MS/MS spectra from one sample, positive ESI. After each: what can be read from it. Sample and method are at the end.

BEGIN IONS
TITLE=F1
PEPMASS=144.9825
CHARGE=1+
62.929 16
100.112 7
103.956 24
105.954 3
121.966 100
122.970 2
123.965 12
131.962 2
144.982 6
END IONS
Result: Reads as inorganic or metal-containing ion. Confidence 0.80. RT 386 s.

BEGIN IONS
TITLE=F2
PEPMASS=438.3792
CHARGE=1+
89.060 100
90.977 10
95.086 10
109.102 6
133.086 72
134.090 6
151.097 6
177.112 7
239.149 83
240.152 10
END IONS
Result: Likely formula C23H48O6 ([M+NH4]+, ion C23H52NO6+). Likely class: Organooxygen compounds. Confidence 0.89. RT 386 s.
Peaks:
  m/z 239.149 C10H23O6+
  m/z 151.097 C6H15O4+
  m/z 109.102 C8H13+
  m/z 95.086 C7H11+
Chance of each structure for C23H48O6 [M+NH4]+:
  2-[2-[2-[2-(2-tridecoxyethoxy)ethoxy]ethoxy]ethoxy]ethanol, CCCCCCCCCCCCCOCCOCCOCCOCCOCCO (0.13)
  CCCCCCCCCCCC(C)OCCOCCOCCOCCOCCO (in silico) (0.08)
  CCCCCCCC(CCCCC)OCCOCCOCCOCCOCCO (0.03)
  not listed (0.76)

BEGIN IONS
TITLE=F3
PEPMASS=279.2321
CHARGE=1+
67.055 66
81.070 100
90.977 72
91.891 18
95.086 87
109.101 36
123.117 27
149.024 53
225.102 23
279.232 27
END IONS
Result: Tentatively the lipid FA 18:2;O (C18H32O3, [M+H-H2O]+). Confidence 0.65. RT 390 s.
Peaks:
  m/z 279.232 C18H31O2+ (precursor)
  m/z 123.117 C9H15+
  m/z 109.101 C8H13+
  m/z 95.086 C7H11+
  m/z 81.070 C6H9+
  m/z 67.055 C5H7+

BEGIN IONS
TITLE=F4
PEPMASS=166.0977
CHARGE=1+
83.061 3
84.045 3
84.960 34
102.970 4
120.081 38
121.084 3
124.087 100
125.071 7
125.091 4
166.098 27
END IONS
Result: Likely formula C8H11N3O ([M+H]+, ion C8H12N3O+). Confidence 0.76. RT 399 s.
Peaks:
  m/z 166.098 C8H12N3O+ (precursor)
  m/z 125.071 C6H9N2O+ loss of C2H3N
  m/z 124.087 C6H10N3+ loss of C2H2O

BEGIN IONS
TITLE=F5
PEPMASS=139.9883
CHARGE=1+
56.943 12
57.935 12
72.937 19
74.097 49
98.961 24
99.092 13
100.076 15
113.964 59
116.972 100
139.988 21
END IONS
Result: Reads as inorganic or metal-containing ion. Confidence 0.80. RT 383 s.

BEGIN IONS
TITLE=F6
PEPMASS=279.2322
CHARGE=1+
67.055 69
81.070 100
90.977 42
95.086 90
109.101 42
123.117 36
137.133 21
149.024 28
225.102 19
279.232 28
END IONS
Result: Tentatively the lipid FA 18:2;O (C18H32O3, [M+H-H2O]+). Confidence 0.65. RT 379 s.
Peaks:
  m/z 279.232 C18H31O2+ (precursor)
  m/z 137.133 C10H17+
  m/z 123.117 C9H15+
  m/z 109.101 C8H13+
  m/z 95.086 C7H11+
  m/z 81.070 C6H9+
  m/z 67.055 C5H7+

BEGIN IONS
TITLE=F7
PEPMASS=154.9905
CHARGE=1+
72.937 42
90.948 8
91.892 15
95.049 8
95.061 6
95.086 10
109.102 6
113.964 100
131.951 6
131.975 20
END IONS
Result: Reads as inorganic or metal-containing ion. Confidence 0.80. RT 349 s.

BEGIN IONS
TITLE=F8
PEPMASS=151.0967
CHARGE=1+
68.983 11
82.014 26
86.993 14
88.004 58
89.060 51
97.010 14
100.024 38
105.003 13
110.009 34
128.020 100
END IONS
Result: Composition C6H15O4+; not identified further. Much of the strong signal is not assigned to this ion. RT 381 s.

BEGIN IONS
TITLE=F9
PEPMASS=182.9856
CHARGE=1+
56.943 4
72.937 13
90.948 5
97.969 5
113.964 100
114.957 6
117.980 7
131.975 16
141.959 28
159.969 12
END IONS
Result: Reads as inorganic or metal-containing ion. Confidence 0.80. RT 371 s.

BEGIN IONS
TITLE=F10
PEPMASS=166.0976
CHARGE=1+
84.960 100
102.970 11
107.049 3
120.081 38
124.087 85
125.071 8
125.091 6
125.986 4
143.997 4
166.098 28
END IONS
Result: Likely formula C8H11N3O ([M+H]+, ion C8H12N3O+). RT 386 s.

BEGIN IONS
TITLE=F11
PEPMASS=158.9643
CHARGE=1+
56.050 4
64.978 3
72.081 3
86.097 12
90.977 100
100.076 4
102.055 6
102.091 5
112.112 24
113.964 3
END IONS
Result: Reads as inorganic or metal-containing ion. This scan alone may not settle the call. Confidence 0.78. RT 396 s.

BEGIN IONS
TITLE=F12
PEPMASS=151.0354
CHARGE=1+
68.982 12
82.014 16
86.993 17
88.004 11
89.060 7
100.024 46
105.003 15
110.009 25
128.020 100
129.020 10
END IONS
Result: Reads as magnesium adduct ion (MgC5H7N2O2+). Confidence 0.79. RT 343 s.

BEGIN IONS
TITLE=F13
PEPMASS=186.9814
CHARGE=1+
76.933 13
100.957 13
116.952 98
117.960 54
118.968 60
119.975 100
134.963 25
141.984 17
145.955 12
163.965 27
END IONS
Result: Reads as inorganic or metal-containing ion. Confidence 0.80. RT 387 s.

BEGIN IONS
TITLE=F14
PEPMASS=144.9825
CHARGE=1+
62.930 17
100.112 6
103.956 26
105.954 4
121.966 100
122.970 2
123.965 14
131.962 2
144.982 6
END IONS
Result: Reads as inorganic or metal-containing ion. Confidence 0.80. RT 363 s.

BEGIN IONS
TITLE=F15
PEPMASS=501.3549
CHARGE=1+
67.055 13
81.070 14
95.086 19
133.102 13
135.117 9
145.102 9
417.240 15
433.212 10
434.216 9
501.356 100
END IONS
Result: Likely formula C29H50O5 ([M+Na]+, ion C29H50NaO5+). Likely class: Prenol lipids. Another ion of the same compound would help confirm this. Confidence 0.85. RT 363 s.
Peaks:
  m/z 501.356 C29H50NaO5+ (precursor)
  m/z 145.102 C11H13+
  m/z 135.117 C10H15+
  m/z 133.102 C10H13+
  m/z 95.086 C7H11+
  m/z 81.070 C6H9+
  m/z 67.055 C5H7+

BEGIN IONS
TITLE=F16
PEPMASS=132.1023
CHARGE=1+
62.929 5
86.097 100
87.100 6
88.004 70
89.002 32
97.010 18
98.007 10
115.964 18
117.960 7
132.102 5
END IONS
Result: Likely formula C6H13NO2 ([M+H]+, ion C6H14NO2+). Much of the strong signal is not assigned to this ion. RT 392 s.

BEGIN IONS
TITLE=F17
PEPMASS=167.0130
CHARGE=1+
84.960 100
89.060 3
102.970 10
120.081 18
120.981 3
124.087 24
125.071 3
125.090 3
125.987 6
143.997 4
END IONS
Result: Reads as calcium adduct ion (CaC5H7N2O2+). Confidence 0.89. RT 373 s.

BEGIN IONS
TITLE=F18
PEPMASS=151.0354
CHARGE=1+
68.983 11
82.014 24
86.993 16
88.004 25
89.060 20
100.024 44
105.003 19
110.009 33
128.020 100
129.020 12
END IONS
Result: Reads as magnesium adduct ion (MgC5H7N2O2+). Confidence 0.79. RT 371 s.

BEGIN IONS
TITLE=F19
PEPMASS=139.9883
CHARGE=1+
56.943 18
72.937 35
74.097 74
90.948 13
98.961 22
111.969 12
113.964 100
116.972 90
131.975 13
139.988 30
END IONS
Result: Reads as inorganic or metal-containing ion. Confidence 0.80. RT 362 s.

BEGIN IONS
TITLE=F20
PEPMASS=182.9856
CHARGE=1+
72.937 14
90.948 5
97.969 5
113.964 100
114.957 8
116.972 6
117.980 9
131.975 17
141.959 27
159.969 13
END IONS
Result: Reads as inorganic or metal-containing ion. Confidence 0.80. RT 393 s.

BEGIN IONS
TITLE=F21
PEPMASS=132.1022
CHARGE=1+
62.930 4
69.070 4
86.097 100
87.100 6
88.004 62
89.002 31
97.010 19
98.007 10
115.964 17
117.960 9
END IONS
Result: Likely formula C6H13NO2 ([M+H]+, ion C6H14NO2+). Much of the strong signal is not assigned to this ion. RT 381 s.

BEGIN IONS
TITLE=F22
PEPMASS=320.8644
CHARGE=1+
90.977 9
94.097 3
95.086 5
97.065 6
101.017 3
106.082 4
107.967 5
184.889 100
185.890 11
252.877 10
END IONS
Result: Reads as inorganic or metal-containing ion. Confidence 0.80. RT 394 s.

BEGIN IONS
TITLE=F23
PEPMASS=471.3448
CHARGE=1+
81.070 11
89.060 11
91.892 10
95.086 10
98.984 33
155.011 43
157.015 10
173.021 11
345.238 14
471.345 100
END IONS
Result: Likely formula C28H48O4 ([M+Na]+, ion C28H48NaO4+). Likely class: Prenol lipids. Another ion of the same compound would help confirm this. Confidence 0.88. RT 354 s.
Peaks:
  m/z 471.345 C28H48NaO4+ (precursor)
  m/z 173.021 C8H6NaO3+
  m/z 95.086 C7H11+
  m/z 81.070 C6H9+

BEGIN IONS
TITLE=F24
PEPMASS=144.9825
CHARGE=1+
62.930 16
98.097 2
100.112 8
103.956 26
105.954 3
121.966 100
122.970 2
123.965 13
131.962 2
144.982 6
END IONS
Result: Reads as inorganic or metal-containing ion. Confidence 0.80. RT 397 s.

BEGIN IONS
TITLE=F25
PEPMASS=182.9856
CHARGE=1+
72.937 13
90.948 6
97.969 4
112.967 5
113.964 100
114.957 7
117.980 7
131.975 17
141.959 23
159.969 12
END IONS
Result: Reads as inorganic or metal-containing ion. Confidence 0.80. RT 382 s.

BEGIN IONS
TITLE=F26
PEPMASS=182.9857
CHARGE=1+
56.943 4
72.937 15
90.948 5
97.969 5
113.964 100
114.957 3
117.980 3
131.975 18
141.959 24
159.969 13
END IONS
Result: Reads as inorganic or metal-containing ion. Confidence 0.80. RT 350 s.

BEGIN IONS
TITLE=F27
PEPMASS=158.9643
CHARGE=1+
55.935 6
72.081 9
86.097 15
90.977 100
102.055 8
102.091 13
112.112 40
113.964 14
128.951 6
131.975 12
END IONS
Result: Reads as inorganic or metal-containing ion. Confidence 0.80. RT 374 s.

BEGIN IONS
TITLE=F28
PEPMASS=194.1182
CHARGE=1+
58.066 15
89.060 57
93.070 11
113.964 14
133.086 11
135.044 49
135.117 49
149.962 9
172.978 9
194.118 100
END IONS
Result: Ion formula probably C11H16NO2+. Confidence 0.80. RT 393 s.
Peaks:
  m/z 194.118 C11H16NO2+ (precursor)
  m/z 135.117 C10H15+ loss of CHNO2
  m/z 135.044 C8H7O2+ loss of C3H9N
  m/z 93.070 C7H9+
  m/z 58.066 C3H8N+
Chance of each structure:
  (3-carboxyphenyl)methyl-trimethylazanium, C[N+](C)(C)Cc1cccc(C(=O)O)c1 as [M]+ (0.30)
  (4-carboxyphenyl)methyl-trimethylazanium, C[N+](C)(C)Cc1ccc(C(=O)O)cc1 as [M]+ (0.17)
  1,3-Benzodioxolylbutanamine, CCC(N)Cc1ccc2c(c1)OCO2 as [M+H]+ (0.07)
  not listed (0.46)

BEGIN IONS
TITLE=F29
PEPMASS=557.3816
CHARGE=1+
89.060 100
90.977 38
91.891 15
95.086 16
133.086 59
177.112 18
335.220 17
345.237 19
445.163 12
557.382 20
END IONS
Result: Likely formula C32H54O6 ([M+Na]+, ion C32H54NaO6+). Another ion of the same compound would help confirm this. Confidence 0.76. RT 357 s.
Peaks:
  m/z 557.382 C32H54NaO6+ (precursor)
  m/z 335.220 C18H32NaO4+
  m/z 95.086 C7H11+

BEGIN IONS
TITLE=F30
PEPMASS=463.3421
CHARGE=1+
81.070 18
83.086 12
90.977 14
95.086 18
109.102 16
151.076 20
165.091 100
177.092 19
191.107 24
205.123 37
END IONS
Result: Likely formula C28H46O5 ([M+H]+, ion C28H47O5+). Confidence 0.82. RT 385 s.
Peaks:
  m/z 205.123 C13H17O2+
  m/z 191.107 C12H15O2+
  m/z 177.092 C11H13O2+
  m/z 165.091 C10H13O2+
  m/z 151.076 C9H11O2+
  m/z 109.102 C8H13+
  m/z 95.086 C7H11+
  m/z 83.086 C6H11+
  m/z 81.070 C6H9+

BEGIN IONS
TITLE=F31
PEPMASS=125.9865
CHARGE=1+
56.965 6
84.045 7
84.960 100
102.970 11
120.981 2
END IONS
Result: Reads as calcium adduct ion (CaC3H4NO2+). Confidence 0.65. RT 342 s.

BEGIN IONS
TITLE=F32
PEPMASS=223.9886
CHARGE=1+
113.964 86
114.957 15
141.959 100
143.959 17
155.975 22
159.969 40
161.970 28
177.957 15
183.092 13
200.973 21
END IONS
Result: Reads as inorganic or metal-containing ion. Confidence 0.80. RT 382 s.

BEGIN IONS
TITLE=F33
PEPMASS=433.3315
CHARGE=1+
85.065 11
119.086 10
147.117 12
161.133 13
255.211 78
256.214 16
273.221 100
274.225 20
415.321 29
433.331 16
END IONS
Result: Tentatively Barbourgenin, CC1C2C(CC3C4CCC5CC(O)CCC5(C)C4CCC32C)OC12CCC(CO)CO2 or a related isomer (C27H44O4, [M+H]+). Confidence 0.50. RT 353 s.
Peaks:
  m/z 433.331 C27H45O4+ (precursor)
  m/z 415.321 C27H43O3+ loss of H2O
  m/z 273.221 C19H29O+
  m/z 255.211 C19H27+
  m/z 161.133 C12H17+
  m/z 147.117 C11H15+
  m/z 119.086 C9H11+
  m/z 85.065 C5H9O+

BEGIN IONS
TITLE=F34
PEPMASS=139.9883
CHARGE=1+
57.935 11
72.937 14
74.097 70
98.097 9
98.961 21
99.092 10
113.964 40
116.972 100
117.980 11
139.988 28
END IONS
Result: Reads as inorganic or metal-containing ion. Confidence 0.80. RT 395 s.

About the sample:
Source: Homo sapiens
Mass spectrometer: Q Exactive
Preparation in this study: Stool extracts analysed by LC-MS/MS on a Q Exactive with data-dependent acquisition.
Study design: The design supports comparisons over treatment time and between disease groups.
Time: week 2
Material: feces
Clinical group: Crohn's disease
Data set: Untargeted Metabolomics Samples UCSD
Accession: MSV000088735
